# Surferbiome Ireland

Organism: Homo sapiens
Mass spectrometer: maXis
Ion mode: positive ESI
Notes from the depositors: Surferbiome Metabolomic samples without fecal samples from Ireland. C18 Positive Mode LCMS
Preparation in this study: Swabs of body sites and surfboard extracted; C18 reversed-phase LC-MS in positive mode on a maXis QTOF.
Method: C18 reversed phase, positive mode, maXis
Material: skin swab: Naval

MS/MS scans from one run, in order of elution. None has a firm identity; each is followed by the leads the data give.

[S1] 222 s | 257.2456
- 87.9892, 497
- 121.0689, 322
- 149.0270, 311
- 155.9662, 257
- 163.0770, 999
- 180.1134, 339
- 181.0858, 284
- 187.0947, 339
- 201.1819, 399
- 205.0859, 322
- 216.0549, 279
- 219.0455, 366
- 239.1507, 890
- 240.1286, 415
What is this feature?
Mass differences fit C4H8 to 201.1819.

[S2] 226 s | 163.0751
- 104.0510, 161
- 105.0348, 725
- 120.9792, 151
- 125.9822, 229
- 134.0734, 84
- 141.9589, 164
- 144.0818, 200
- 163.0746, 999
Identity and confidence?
Best ion formula, uncertain: C10H11O2+. A better scan would help confirm this.

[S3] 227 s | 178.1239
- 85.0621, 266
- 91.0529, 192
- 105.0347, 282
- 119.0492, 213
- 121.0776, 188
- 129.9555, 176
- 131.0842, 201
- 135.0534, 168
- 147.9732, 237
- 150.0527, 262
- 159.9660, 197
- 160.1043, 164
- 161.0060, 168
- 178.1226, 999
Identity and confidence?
Best ion formula, uncertain: C11H16NO+. A better scan would help confirm this.

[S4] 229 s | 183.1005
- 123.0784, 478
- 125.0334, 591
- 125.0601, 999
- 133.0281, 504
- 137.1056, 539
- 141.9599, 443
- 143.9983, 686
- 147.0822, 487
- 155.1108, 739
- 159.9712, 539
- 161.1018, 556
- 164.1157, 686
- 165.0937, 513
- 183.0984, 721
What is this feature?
Mass differences fit C2H4O2 to 123.0784. By mass alone: 125.0601 C7H9O2+.

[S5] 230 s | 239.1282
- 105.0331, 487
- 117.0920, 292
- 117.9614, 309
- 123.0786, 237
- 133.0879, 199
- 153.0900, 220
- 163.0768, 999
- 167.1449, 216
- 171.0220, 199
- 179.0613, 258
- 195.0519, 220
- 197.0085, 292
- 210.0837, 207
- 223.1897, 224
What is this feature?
Best ion formula, uncertain: C13H19O4+. Much of the strong signal is not assigned to this ion.

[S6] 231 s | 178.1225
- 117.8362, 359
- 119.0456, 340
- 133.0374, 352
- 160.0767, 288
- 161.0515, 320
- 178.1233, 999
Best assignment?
Best ion formula, uncertain: C11H16NO+. A better scan would help confirm this. Much of the strong signal is not assigned to this ion.

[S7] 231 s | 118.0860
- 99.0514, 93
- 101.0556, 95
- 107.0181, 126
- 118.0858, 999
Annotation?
Best ion formula, uncertain: C5H12NO2+. A better scan would help confirm this.

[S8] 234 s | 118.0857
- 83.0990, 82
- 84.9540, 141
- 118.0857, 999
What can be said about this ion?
Best ion formula, uncertain: C5H12NO2+. A better scan would help confirm this.

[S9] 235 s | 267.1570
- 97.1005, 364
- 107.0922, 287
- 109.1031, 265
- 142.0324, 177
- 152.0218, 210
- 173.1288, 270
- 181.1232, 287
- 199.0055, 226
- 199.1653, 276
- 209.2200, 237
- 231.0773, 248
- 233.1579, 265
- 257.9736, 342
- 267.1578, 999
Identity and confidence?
Best ion formula, uncertain: C13H24NaO4+. A better scan would help confirm this.

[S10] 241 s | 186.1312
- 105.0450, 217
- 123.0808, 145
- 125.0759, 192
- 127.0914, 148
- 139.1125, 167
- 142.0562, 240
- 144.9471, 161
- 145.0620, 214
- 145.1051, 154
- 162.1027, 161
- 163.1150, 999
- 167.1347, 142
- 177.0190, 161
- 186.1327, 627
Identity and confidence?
No confident match or formula.

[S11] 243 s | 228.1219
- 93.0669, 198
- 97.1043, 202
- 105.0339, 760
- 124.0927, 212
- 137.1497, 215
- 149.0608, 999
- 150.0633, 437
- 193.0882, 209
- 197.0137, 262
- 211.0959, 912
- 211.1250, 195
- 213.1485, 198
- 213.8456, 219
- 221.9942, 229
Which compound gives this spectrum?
Best ion formula, uncertain: C11H18NO4+. A better scan would help confirm this. Much of the strong signal is not assigned to this ion.

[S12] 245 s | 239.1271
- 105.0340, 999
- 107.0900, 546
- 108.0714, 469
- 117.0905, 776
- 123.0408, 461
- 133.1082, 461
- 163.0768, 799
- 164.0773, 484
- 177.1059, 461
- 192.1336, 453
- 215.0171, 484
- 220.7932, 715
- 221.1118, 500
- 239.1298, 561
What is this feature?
Unknown.

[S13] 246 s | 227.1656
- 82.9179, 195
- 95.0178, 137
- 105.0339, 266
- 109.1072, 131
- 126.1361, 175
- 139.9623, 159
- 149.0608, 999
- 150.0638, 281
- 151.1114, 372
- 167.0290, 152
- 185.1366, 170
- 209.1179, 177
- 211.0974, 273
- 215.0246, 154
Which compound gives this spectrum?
Best ion formula, uncertain: C13H23O3+. A better scan would help confirm this. Much of the strong signal is not assigned to this ion.

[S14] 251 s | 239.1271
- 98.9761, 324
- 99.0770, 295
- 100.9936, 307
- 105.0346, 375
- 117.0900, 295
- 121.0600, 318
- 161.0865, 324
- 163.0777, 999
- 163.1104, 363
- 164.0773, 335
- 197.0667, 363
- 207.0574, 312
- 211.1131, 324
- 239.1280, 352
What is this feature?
The ion is C13H19O4+. A better scan would help confirm this. Much of the strong signal is not assigned to this ion.

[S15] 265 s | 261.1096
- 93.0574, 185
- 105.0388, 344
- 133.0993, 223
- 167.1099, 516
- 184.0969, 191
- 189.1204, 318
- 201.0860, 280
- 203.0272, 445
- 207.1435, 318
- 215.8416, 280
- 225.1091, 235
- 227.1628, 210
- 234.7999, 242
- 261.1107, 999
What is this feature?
Best ion formula, uncertain: C13H18NaO4+. Another ion of the same compound would help confirm this. Much of the strong signal is not assigned to this ion.
